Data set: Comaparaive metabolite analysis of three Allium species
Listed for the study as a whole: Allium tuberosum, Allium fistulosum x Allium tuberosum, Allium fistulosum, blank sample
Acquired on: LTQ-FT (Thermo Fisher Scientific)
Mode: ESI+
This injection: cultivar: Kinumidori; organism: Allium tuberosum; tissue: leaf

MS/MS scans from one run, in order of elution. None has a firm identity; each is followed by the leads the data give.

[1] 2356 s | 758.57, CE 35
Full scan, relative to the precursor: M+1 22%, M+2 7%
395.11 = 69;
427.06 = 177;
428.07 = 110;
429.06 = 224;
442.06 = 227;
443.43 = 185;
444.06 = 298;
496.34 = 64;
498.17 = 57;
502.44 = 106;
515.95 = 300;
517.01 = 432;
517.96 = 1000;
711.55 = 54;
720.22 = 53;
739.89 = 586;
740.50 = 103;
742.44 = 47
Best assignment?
Ion formula probably C42H81NO8P+.

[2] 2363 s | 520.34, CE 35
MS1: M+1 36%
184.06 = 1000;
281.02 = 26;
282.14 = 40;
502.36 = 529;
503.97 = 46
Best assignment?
Tentatively the lipid LPC 18:2 (C26H50NO7P, [M+H]+). This scan alone may not settle the call.

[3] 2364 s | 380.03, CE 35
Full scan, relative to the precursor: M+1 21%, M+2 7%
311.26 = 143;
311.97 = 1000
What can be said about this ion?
Likely inorganic or metal-containing ion.

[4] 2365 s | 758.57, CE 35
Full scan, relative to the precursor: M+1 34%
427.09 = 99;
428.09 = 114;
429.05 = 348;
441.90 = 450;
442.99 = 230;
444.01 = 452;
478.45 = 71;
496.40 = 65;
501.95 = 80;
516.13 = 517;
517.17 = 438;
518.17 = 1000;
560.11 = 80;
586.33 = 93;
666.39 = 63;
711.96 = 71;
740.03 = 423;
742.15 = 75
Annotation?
Ion formula probably C42H81NO8P+.

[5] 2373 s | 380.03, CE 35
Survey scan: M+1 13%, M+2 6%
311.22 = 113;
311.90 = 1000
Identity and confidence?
Likely inorganic or metal-containing ion.

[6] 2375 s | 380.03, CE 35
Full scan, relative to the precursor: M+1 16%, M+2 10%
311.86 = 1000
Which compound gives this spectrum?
Likely inorganic or metal-containing ion. This scan alone may not settle the call.

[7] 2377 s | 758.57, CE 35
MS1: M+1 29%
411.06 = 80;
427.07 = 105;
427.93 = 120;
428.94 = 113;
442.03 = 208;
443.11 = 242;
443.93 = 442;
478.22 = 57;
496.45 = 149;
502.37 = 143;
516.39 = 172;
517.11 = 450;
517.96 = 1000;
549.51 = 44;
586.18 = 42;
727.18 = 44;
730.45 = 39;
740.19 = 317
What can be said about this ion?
Ion formula probably C42H81NO8P+.

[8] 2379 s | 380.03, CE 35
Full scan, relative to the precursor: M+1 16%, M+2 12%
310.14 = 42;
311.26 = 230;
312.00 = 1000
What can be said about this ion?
Likely inorganic or metal-containing ion. This scan alone may not settle the call.

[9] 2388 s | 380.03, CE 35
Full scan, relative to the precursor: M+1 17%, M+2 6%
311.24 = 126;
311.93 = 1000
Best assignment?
Likely inorganic or metal-containing ion.

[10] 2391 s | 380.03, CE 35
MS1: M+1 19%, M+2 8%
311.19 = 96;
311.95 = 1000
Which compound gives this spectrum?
Likely inorganic or metal-containing ion. This scan alone may not settle the call.

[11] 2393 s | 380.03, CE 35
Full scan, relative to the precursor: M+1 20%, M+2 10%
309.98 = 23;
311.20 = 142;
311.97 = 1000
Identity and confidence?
Likely inorganic or metal-containing ion.

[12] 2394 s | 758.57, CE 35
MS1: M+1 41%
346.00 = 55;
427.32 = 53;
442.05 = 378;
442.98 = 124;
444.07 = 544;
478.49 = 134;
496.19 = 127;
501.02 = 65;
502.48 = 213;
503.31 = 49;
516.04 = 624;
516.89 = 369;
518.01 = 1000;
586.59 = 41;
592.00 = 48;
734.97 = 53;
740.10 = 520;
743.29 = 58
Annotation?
Ion formula probably C42H81NO8P+.

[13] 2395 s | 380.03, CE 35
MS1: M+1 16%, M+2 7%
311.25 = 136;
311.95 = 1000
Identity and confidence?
Likely inorganic or metal-containing ion. This scan alone may not settle the call.

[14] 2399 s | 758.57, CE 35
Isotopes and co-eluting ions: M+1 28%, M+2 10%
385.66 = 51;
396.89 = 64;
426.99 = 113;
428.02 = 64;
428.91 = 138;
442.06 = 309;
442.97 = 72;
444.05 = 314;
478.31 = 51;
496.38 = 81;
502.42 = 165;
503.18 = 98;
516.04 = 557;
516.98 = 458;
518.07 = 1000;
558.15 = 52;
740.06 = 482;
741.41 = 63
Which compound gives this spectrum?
Ion formula probably C42H81NO8P+.

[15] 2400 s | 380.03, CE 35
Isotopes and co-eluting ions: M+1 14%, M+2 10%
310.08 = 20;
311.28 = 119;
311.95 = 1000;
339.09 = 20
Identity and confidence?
Likely inorganic or metal-containing ion. This scan alone may not settle the call.

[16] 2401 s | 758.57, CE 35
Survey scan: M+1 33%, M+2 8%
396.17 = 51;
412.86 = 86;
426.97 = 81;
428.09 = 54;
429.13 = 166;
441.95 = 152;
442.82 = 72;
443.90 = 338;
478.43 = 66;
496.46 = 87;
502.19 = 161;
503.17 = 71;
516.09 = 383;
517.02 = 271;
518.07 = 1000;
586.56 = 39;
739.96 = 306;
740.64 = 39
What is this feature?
Ion formula probably C42H81NO8P+.

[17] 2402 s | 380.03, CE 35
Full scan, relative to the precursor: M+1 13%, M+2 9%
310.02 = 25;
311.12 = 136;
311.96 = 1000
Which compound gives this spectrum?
Likely inorganic or metal-containing ion. This scan alone may not settle the call.

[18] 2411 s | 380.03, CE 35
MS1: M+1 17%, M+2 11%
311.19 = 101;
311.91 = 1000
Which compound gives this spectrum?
Likely inorganic or metal-containing ion.

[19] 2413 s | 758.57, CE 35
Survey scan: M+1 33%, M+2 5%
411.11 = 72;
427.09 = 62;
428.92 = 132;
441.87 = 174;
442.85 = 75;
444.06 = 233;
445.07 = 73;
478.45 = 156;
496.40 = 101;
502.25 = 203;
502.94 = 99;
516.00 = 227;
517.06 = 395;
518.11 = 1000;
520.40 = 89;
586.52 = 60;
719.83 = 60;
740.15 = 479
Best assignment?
Ion formula probably C42H81NO8P+.

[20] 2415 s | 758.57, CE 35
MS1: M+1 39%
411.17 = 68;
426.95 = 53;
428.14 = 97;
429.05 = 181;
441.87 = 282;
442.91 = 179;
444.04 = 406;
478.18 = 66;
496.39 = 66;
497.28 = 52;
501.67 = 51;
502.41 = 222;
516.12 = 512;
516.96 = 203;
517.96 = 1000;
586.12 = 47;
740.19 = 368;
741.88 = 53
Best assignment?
Ion formula probably C42H81NO8P+.

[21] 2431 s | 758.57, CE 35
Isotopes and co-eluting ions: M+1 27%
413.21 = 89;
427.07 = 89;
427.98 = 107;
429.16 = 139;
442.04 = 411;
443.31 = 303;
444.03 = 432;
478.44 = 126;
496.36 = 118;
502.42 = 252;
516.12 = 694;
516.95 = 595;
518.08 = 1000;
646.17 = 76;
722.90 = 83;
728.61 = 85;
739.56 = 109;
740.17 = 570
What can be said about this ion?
Ion formula probably C42H81NO8P+.

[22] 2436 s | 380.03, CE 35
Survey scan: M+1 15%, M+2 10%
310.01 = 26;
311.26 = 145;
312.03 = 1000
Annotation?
Likely inorganic or metal-containing ion. This scan alone may not settle the call.

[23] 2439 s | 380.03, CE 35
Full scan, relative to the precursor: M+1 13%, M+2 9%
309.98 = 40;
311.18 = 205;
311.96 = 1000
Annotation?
Likely inorganic or metal-containing ion.

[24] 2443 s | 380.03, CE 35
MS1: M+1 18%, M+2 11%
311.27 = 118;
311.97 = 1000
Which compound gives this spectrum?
Likely inorganic or metal-containing ion.

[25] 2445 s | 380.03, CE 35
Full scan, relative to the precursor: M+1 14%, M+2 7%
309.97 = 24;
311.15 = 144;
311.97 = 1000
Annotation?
Likely inorganic or metal-containing ion. This scan alone may not settle the call.
